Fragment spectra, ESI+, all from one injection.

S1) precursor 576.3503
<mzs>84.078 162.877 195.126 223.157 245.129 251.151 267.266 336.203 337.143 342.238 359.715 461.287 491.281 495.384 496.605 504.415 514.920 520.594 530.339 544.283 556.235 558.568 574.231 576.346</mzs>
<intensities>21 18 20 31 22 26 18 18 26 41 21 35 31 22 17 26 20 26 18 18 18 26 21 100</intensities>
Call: Ion formula probably C28H46N7O6+. A better scan would help confirm this. Retention 292 s.

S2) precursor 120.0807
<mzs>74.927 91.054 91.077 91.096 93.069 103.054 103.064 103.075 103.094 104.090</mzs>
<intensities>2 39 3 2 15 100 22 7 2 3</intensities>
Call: The ion is C8H10N+. A better scan would help confirm this. Retention 258 s.
Annotated peaks: 103.054 C8H7+ loss of NH3; 93.069 C7H9+ loss of HCN; 91.054 C7H7+ loss of CH3N

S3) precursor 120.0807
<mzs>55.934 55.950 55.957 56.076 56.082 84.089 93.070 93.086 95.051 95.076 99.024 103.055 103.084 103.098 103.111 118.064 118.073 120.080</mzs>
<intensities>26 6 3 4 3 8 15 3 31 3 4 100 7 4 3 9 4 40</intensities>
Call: The ion is C8H10N+. Retention 263 s.

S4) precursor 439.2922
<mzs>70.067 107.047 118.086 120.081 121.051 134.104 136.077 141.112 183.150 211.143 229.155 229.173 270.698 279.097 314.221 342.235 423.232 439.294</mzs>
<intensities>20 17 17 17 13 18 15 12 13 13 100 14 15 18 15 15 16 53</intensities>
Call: C22H39N4O5+; most likely C22H38N4O5 as [M+H]+. No structure assigned. A better scan would help confirm this. Retention 319 s.
Ranked candidates for C22H38N4O5 [M+H]+: CC(C)CC(N)C(=O)N1CCCC1C(=O)N1CCCC1C(=O)NC(CC(C)C)C(=O)O: 0.04; CCC(C)C(NC(=O)C1CCCN1C(=O)C1CCCN1C(=O)C(N)CC(C)C)C(=O)O (in silico): 0.04; CCC(C)C(N)C(=O)N1CCCC1C(=O)N1CCCC1C(=O)NC(C(=O)O)C(C)CC (in silico): 0.03; something else: 0.89
Annotated peaks: 439.294 C22H39N4O5+ (precursor); 314.221 C19H28N3O+; 229.155 C11H21N2O3+; 211.143 C11H19N2O2+; 121.051 C5H5N4+; 120.081 C8H10N+; 118.086 C5H12NO2+; 107.047 C5H5N3+•

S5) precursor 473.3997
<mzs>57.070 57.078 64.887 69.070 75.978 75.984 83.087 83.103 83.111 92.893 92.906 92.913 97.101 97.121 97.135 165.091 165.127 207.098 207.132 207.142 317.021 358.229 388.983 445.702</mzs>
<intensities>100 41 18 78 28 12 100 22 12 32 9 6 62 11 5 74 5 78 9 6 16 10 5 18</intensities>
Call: alpha-TOCHOPHERYL ACETATE, CC(=O)Oc1c(C)c(C)c2c(c1C)CCC(C)(CCCC(C)CCCC(C)CCCC(C)C)O2 or a close isomer (C31H52O3, [M+H]+). Retention 287 s.

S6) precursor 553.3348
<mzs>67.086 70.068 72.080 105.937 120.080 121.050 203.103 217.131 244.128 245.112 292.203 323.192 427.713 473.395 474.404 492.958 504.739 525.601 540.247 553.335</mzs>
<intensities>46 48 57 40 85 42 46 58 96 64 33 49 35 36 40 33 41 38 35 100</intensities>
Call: Ion formula probably C26H45N6O7+. A better scan would help confirm this. Retention 252 s.
Ranked candidates for C26H44N6O7 [M+H]+: CC(C)CC(N)C(=O)N1CCCC1C(=O)NC(C(=O)N1CCCC1C(=O)NC(CCC(N)=O)C(=O)O)C(C)C: 0.24; something else: 0.76
Annotated peaks: 553.335 C26H45N6O7+ (precursor); 323.192 C12H27N4O6+; 292.203 C16H26N3O2+; 244.128 C10H18N3O4+; 121.050 C5H5N4+; 120.080 C8H10N+; 72.080 C4H10N+

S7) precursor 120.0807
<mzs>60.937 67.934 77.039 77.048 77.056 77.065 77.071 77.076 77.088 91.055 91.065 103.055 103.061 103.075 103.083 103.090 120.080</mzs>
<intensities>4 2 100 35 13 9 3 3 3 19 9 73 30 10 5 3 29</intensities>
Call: The ion is C8H10N+. A better scan would help confirm this. Retention 271 s.
Annotated peaks: 120.080 C8H10N+ (precursor); 103.055 C8H7+ loss of NH3; 91.055 C7H7+ loss of CH3N; 77.039 C6H5+ loss of C2H5N

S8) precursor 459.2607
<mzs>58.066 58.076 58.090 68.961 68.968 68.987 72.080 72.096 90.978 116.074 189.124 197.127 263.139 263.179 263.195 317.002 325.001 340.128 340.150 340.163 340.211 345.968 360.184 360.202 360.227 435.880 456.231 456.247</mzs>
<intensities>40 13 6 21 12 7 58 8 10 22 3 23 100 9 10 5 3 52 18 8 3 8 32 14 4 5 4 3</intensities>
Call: C24H35N4O5+; most likely C24H34N4O5 as [M+H]+. No structure assigned. A better scan would help confirm this. Retention 306 s.
Ranked candidates for C24H34N4O5 [M+H]+: CC(C)C(N)C(=O)N1CCCC1C(=O)N1CCCC1C(=O)NC(Cc1ccccc1)C(=O)O (in silico): 0.15; something else: 0.85
Annotated peaks: 360.227 C20H30N3O3+ loss of C4H5NO2; 360.184 C23H24N2O2+•; 340.163 C19H22N3O3+; 263.195 C12H27N2O4+; 263.179 C20H23+; 263.139 C14H19N2O3+; 197.127 C10H17N2O2+; 72.080 C4H10N+

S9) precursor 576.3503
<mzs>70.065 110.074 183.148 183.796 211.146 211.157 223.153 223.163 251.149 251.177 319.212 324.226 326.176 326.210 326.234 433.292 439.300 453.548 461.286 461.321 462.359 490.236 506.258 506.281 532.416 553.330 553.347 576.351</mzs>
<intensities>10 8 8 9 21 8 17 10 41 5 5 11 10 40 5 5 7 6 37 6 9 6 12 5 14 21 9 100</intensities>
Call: Ion formula probably C28H46N7O6+. Retention 290 s.
Ranked candidates for C28H45N7O6 [M+H]+: CC(C)CC(NC(=O)C1CCCN1C(=O)C(CC(C)C)NC(=O)C(N)Cc1cnc[nH]1)C(=O)N1CCCC1C(=O)O: 0.17; CC(C)CC(N)C(=O)NC(Cc1cnc[nH]1)C(=O)N1CCCC1C(=O)NC(CC(C)C)C(=O)N1CCCC1C(=O)O (in silico): 0.08; CCC(C)C(NC(=O)C1CCCN1C(=O)C(NC(=O)C(N)Cc1cnc[nH]1)C(C)CC)C(=O)N1CCCC1C(=O)O (in silico): 0.06; something else: 0.69
Annotated peaks: 576.351 C28H46N7O6+ (precursor); 462.359 C26H46N4O3+•; 461.286 C23H37N6O4+; 439.300 C21H39N6O4+; 223.153 C10H23O5+; 70.065 C4H8N+

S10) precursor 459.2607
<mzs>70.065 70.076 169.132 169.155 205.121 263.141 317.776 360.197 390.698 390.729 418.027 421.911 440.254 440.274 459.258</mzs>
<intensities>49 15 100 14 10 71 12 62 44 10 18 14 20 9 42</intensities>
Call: Ion formula probably C24H35N4O5+. Retention 301 s.

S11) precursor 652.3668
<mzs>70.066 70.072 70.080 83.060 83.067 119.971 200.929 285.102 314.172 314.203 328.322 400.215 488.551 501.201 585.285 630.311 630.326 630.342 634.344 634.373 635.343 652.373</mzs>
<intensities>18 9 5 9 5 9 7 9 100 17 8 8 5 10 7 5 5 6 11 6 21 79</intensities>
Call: Neutral losses: NH3 to 635.343. No formula scored well. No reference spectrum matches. Retention 241 s.

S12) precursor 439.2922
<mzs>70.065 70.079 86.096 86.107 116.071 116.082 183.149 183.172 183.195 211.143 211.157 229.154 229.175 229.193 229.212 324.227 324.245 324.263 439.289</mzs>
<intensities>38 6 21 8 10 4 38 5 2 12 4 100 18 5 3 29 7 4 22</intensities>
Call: No formula scored well. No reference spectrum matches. Retention 317 s.

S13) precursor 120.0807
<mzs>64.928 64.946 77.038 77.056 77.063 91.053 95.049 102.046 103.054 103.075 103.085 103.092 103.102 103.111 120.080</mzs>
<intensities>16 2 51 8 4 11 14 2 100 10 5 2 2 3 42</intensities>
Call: The ion is C8H10N+. A better scan would help confirm this. Retention 304 s.
Annotated peaks: 120.080 C8H10N+ (precursor); 103.054 C8H7+ loss of NH3; 91.053 C7H7+ loss of CH3N; 77.038 C6H5+ loss of C2H5N

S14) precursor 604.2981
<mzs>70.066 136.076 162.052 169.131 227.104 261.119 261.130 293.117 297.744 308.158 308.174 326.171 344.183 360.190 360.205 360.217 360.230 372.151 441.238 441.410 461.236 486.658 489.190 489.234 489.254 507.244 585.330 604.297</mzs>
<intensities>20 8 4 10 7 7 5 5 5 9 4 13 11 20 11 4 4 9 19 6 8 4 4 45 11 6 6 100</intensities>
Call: Ion formula probably C29H42N5O9+. Retention 249 s.
Ranked candidates for C29H41N5O9 [M+H]+: beta-casochemotide-1, CC(C)C(NC(=O)C1CCCN1C(=O)C(N)Cc1ccc(O)cc1)C(=O)NC(CCC(=O)O)C(=O)N1CCCC1C(=O)O: 0.17; CC(C)C(NC(=O)C(CCC(=O)O)NC(=O)C1CCCN1C(=O)C(Cc1ccc(O)cc1)NC(=O)C1CCCN1)C(=O)O (in silico): 0.04; CC(C)CC(NC(=O)C1CCCN1C(=O)C(CC(=O)O)NC(=O)C(N)Cc1ccc(O)cc1)C(=O)N1CCCC1C(=O)O: 0.04; something else: 0.75
Annotated peaks: 604.297 C29H42N5O9+ (precursor); 507.244 C24H35N4O8+ loss of C5H7NO; 489.254 C21H37N4O9+; 489.234 C24H33N4O7+; 461.236 C20H35N3O9+•; 441.238 C25H33N2O5+; 372.151 C14H22N5O7+; 360.190 C19H26N3O4+; 326.171 C15H24N3O5+; 308.174 C19H22N3O+; 293.117 C19H17O3+; 261.119 C9H17N4O5+; 227.104 C10H15N2O4+; 136.076 C8H10NO+; 70.066 C4H8N+

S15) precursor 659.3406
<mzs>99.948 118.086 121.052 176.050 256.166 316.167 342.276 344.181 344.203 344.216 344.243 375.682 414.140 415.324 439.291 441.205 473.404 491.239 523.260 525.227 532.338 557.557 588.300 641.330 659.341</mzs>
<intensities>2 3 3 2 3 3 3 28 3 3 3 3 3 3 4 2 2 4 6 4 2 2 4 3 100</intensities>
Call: Neutral losses: H2O to 641.330. Candidate ion formulas, none certain: C31H51N2O13+ 0.08. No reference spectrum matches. Retention 321 s.

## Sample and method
Sample origin: Bacillus subtilis
MS platform: 6545 Q-TOF LC/MS
Preparation in this study: Culture extracts analysed by LC-MS/MS on an Agilent 6545 Q-TOF.
Strain: NCIB 3610
Dataset: Bacillus subtilis 3610 TTC induction preliminary results v1
Repository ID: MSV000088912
